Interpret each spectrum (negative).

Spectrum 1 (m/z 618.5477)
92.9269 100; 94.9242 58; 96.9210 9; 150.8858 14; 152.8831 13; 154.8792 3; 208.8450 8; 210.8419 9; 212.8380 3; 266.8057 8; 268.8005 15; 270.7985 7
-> Reads as inorganic or metal-containing ion. Estimated probability 0.80.

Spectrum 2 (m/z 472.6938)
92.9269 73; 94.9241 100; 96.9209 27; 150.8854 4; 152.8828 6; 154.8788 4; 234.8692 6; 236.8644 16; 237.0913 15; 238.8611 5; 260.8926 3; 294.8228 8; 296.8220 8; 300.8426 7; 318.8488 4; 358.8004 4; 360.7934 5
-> Reads as inorganic or metal-containing ion. Estimated probability 0.80.

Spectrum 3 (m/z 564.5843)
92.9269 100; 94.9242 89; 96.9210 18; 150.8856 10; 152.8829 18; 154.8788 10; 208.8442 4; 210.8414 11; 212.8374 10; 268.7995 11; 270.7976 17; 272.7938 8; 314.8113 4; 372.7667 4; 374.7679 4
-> Reads as inorganic or metal-containing ion. Estimated probability 0.80.

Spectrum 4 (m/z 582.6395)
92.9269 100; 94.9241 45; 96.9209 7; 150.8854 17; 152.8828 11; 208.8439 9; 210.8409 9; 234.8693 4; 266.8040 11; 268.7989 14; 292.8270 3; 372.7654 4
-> Reads as inorganic or metal-containing ion. Estimated probability 0.80.

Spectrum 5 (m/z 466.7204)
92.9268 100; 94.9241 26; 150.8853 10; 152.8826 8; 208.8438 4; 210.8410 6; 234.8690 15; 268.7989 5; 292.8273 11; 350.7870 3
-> Reads as inorganic or metal-containing ion. Estimated probability 0.80.

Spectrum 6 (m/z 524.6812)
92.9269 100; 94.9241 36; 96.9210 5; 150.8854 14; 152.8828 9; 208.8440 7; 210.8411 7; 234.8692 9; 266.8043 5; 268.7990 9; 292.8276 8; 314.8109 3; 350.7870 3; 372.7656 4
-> Reads as inorganic or metal-containing ion. Estimated probability 0.80.

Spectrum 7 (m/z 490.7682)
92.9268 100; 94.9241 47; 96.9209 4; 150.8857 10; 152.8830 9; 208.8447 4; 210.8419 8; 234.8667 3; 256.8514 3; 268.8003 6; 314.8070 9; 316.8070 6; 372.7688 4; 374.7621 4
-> Reads as inorganic or metal-containing ion. Estimated probability 0.80.

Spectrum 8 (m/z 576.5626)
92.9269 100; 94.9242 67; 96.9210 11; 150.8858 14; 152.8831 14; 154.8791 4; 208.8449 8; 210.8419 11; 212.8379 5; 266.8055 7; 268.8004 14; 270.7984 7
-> Reads as inorganic or metal-containing ion. Estimated probability 0.80.

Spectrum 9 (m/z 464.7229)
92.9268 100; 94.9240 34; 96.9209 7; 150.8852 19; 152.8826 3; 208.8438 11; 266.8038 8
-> Reads as inorganic or metal-containing ion. Estimated probability 0.80.

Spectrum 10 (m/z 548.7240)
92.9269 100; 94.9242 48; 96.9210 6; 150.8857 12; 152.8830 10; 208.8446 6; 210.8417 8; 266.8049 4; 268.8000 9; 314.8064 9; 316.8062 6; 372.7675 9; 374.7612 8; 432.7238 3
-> Reads as inorganic or metal-containing ion. Estimated probability 0.80.

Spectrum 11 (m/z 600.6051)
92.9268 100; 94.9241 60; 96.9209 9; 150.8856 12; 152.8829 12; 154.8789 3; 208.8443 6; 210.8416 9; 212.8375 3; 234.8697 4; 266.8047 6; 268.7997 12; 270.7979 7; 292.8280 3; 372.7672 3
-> Reads as inorganic or metal-containing ion. Estimated probability 0.80.

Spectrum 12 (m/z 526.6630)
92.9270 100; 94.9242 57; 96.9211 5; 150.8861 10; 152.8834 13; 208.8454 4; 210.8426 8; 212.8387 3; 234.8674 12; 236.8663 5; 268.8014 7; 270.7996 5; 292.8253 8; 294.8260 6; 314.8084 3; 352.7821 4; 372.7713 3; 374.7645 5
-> Reads as inorganic or metal-containing ion. Estimated probability 0.80.

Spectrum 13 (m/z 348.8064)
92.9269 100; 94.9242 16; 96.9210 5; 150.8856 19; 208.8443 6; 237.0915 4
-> Reads as inorganic or metal-containing ion. Estimated probability 0.80.

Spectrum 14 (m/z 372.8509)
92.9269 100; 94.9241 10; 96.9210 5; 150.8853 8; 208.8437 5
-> Reads as inorganic or metal-containing ion. Estimated probability 0.80.

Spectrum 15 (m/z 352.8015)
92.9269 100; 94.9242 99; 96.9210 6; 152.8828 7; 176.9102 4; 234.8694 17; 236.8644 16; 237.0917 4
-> Reads as inorganic or metal-containing ion. Estimated probability 0.80.

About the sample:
Organism listed for the study: Rattus norvegicus
Acquired on: Thermo Q Exactive HF-X Orbitrap
Method: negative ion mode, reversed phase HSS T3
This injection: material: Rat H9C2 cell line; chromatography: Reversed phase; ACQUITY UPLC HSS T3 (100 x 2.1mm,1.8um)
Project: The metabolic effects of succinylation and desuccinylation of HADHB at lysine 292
